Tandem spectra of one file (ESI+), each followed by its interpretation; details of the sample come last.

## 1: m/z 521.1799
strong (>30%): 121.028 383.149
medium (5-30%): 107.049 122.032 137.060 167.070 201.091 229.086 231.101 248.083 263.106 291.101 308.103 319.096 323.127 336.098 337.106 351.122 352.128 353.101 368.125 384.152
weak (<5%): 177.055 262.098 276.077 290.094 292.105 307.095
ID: C29H29O9+; most likely C29H28O9 as [M+H]+. No structure assigned. Estimated probability 0.71. Retention 198 s.
Peaks: m/z 107.049 C7H7O+ | m/z 121.028 C7H5O2+ | m/z 137.060 C8H9O2+ | m/z 167.070 C9H11O3+ | m/z 177.055 C10H9O3+ | m/z 201.091 C13H13O2+ | m/z 229.086 C14H13O3+ | m/z 231.101 C14H15O3+ | m/z 263.106 C18H15O2+ | m/z 291.101 C19H15O3+ | m/z 307.095 C19H15O4+ | m/z 319.096 C20H15O4+ | m/z 323.127 C20H19O4+ | m/z 337.106 C20H17O5+ | m/z 351.122 C21H19O5+ | m/z 353.101 C20H17O6+ | m/z 368.125 C21H20O6+• | m/z 383.149 C22H23O6+

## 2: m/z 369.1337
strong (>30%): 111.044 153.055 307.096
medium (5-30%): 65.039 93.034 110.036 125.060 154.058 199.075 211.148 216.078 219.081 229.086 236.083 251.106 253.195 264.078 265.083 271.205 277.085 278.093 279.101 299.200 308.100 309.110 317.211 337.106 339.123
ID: Reads as calcium adduct ion (CaC15H25N2O6+). Estimated probability 0.51. Retention 194 s.

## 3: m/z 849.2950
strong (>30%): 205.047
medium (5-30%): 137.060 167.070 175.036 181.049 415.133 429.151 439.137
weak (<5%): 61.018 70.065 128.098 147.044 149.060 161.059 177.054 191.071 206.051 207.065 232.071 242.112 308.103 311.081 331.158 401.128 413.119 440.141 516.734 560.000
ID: C42H50NaO17+; most likely C42H50O17 as [M+Na]+. No structure assigned. This scan alone may not settle the call. Estimated probability 0.80. Retention 185 s.
Peaks: m/z 137.060 C8H9O2+ | m/z 167.070 C9H11O3+ | m/z 175.036 C8H8NaO3+ | m/z 181.049 C9H9O4+ | m/z 205.047 C9H10NaO4+ | m/z 415.133 C29H19O3+

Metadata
Organism or sample type: Mus musculus
MS platform: Q Exactive
Preparation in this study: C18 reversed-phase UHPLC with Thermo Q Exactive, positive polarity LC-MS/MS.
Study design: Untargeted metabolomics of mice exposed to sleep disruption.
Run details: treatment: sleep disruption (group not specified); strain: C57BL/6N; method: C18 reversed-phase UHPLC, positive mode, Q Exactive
Title: ONR MouseStudy
